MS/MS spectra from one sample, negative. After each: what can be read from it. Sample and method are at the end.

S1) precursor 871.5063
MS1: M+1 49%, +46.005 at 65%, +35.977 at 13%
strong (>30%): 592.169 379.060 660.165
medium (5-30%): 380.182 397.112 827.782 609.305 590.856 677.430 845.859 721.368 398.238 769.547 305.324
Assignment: Ion formula probably C45H75O16-. Some main peaks are unassigned, so the spectrum may be mixed. RT = 96.7 min Energy setting: 35.

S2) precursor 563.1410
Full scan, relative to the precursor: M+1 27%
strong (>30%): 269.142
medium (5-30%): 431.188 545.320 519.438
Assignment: Ion formula C26H27O14-; adduct and structure open. This scan alone may not settle the call. Some main peaks are unassigned, so the spectrum may be mixed. RT = 97.0 min Energy setting: 35.

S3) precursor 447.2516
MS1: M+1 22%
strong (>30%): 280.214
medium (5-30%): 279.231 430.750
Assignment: No annotation. RT = 96.4 min Energy setting: 35.

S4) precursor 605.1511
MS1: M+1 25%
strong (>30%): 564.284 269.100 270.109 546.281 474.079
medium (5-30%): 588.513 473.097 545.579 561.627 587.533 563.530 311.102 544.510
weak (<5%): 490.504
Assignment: Ion formula probably C28H29O15-. This scan alone may not settle the call. Some main peaks are unassigned, so the spectrum may be mixed. RT = 96.3 min Energy setting: 35.

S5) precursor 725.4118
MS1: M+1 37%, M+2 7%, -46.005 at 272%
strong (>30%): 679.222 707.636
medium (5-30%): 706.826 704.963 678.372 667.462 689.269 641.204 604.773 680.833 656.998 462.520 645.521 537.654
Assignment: Ion formula probably C38H61O13-. Some main peaks are unassigned, so the spectrum may be mixed. RT = 96.4 min Energy setting: 35.

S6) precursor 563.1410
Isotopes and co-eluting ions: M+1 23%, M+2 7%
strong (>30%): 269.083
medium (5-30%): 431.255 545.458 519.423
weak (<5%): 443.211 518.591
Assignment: C26H27O14-; most likely C26H28O14 as [M-H]-. No structure assigned. This scan alone may not settle the call. Estimated probability 0.90. RT = 96.9 min Energy setting: 35.
Possible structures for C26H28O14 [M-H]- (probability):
  Apiin, O=c1cc(-c2ccc(O)cc2)oc2cc(OC3OC(CO)C(O)C(O)C3OC3OCC(O)(CO)C3O)cc(O)c12 14%
  other 86%
Peaks:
  269.083 C16H13O4-

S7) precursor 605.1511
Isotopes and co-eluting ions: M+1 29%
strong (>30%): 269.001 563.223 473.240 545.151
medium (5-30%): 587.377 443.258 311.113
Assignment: Ion formula probably C28H29O15-. RT = 96.5 min Energy setting: 35.

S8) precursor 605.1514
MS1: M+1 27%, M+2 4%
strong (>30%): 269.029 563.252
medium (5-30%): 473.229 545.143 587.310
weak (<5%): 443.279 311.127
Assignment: Ion formula probably C28H29O15-. This scan alone may not settle the call. Some main peaks are unassigned, so the spectrum may be mixed. RT = 96.6 min Energy setting: 35.

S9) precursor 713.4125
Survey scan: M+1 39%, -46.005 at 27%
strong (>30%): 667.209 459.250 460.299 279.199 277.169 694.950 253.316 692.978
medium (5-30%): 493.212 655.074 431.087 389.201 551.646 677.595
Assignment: Ion formula probably C37H61O13-. This scan alone may not settle the call. Some main peaks are unassigned, so the spectrum may be mixed. RT = 96.7 min Energy setting: 35.

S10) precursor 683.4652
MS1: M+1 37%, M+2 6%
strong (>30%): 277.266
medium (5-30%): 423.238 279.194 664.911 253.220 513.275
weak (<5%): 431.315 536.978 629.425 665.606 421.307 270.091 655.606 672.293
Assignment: Tentatively the lipid PA 35:3 (C38H69O8P, [M-H]-). Estimated probability 0.57. RT = 96.2 min Energy setting: 35.
Peaks:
  431.315 C27H43O4-

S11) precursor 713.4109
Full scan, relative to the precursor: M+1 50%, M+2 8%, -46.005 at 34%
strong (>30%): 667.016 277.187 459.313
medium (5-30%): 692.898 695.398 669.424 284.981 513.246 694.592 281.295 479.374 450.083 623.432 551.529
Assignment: Ion formula probably C37H61O13-. This scan alone may not settle the call. Some main peaks are unassigned, so the spectrum may be mixed. RT = 96.6 min Energy setting: 35.

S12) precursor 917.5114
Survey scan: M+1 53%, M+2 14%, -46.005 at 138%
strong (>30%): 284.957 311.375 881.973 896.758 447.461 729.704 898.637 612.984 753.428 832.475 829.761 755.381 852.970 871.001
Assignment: Ion formula probably C46H77O18-. This scan alone may not settle the call. Some main peaks are unassigned, so the spectrum may be mixed. RT = 96.6 min Energy setting: 35.

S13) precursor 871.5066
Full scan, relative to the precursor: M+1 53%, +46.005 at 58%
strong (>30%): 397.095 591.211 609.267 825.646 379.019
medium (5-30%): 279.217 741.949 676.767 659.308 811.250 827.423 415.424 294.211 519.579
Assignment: Ion formula probably C45H75O16-. This scan alone may not settle the call. Some main peaks are unassigned, so the spectrum may be mixed. RT = 96.5 min Energy setting: 35.

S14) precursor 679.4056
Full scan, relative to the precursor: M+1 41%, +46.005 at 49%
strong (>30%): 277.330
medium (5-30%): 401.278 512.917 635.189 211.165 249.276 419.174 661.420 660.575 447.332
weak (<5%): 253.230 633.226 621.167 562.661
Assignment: Ion formula probably C37H59O11-. Some main peaks are unassigned, so the spectrum may be mixed. RT = 96.8 min Energy setting: 35.

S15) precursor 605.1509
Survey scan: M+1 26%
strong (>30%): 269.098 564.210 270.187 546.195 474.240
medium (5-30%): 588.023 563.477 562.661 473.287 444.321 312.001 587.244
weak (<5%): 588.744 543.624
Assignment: Ion formula probably C28H29O15-. This scan alone may not settle the call. Some main peaks are unassigned, so the spectrum may be mixed. RT = 97.0 min Energy setting: 35.

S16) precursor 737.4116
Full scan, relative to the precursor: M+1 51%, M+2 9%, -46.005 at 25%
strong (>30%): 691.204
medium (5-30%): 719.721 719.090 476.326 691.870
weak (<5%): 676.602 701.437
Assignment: Ion formula probably C39H61O13-. This ion alone may not settle the call. Some main peaks are unassigned, so the spectrum may be mixed. RT = 96.3 min Energy setting: 35.

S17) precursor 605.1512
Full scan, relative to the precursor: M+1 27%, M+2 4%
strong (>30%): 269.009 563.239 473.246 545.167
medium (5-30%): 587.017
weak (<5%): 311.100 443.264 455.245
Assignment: Ion formula probably C28H29O15-. Estimated probability 0.67. RT = 97.2 min Energy setting: 35.
Peaks:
  311.100 C11H19O10-

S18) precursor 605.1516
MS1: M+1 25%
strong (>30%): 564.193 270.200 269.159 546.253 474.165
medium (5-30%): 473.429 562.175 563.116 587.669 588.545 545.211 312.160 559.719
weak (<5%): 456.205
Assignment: Ion formula probably C28H29O15-. This scan alone may not settle the call. Some main peaks are unassigned, so the spectrum may be mixed. RT = 97.1 min Energy setting: 35.

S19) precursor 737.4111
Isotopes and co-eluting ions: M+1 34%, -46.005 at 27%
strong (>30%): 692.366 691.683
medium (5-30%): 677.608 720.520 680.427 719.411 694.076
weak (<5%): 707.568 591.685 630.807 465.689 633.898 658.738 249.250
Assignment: Ion formula probably C39H61O13-. This ion alone may not settle the call. Some main peaks are unassigned, so the spectrum may be mixed. RT = 96.2 min Energy setting: 35.

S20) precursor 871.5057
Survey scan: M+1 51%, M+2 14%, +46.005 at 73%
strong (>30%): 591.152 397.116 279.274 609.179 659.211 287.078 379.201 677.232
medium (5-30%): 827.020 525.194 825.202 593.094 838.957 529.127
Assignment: Ion formula probably C45H75O16-. This scan alone may not settle the call. Some main peaks are unassigned, so the spectrum may be mixed. RT = 96.6 min Energy setting: 35.

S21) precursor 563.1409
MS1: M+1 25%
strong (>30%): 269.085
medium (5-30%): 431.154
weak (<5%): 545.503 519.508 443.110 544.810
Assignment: Ion formula probably C26H27O14-. This scan alone may not settle the call. RT = 96.3 min Energy setting: 35.

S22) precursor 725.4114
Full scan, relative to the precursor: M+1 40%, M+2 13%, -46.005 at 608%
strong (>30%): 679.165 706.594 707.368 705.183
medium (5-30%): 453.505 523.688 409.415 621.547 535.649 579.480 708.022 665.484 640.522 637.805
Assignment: Ion formula probably C38H61O13-. Some main peaks are unassigned, so the spectrum may be mixed. RT = 97.1 min Energy setting: 35.

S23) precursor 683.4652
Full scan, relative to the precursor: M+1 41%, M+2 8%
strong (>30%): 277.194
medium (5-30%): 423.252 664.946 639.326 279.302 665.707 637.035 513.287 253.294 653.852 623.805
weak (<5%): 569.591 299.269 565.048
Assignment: Ion formula probably C38H68O8P-. Estimated probability 0.54. RT = 96.8 min Energy setting: 35.
Peaks:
  277.194 C14H30O3P-
  423.252 C20H40O7P-

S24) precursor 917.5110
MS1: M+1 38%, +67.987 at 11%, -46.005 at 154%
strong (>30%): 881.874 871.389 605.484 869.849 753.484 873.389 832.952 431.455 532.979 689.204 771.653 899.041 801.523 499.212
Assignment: Ion formula probably C46H77O18-. This scan alone may not settle the call. Some main peaks are unassigned, so the spectrum may be mixed. RT = 96.7 min Energy setting: 35.

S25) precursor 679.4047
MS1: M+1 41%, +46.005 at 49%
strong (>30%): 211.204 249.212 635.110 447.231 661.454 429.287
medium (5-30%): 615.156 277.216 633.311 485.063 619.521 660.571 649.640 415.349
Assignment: Ion formula probably C37H59O11-. Some main peaks are unassigned, so the spectrum may be mixed. RT = 96.2 min Energy setting: 35.

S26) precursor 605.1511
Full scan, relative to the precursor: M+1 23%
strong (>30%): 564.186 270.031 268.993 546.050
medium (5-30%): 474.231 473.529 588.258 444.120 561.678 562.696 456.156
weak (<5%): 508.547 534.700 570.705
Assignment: Ion formula probably C28H29O15-. This scan alone may not settle the call. Some main peaks are unassigned, so the spectrum may be mixed. RT = 96.3 min Energy setting: 35.

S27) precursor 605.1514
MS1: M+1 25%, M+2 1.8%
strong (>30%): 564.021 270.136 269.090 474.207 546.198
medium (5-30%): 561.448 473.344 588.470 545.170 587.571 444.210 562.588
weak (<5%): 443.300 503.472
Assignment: Ion formula probably C28H29O15-. This scan alone may not settle the call. Some main peaks are unassigned, so the spectrum may be mixed. RT = 96.9 min Energy setting: 35.

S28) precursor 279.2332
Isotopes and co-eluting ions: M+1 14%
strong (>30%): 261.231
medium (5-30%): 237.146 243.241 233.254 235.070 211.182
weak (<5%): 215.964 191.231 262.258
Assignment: Ion formula probably C18H31O2-. This scan alone may not settle the call. Some main peaks are unassigned, so the spectrum may be mixed. RT = 96.6 min Energy setting: 35.

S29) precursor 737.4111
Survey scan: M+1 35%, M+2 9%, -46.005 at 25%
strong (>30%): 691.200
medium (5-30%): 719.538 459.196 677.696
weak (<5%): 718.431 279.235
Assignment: Ion formula probably C39H61O13-. This ion alone may not settle the call. Some main peaks are unassigned, so the spectrum may be mixed. RT = 96.3 min Energy setting: 35.

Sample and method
Listed for the study as a whole: Petroselinum crispum, blank sample
Mass spectrometer: LTQ-FT (Thermo Fisher Scientific)
This injection: treatment: greenhouse grown, 15N labeled; organism: Petroselinum crispum; tissue: shoot; cultivar: Paramount
Dataset: LC-MS analysis of parsley
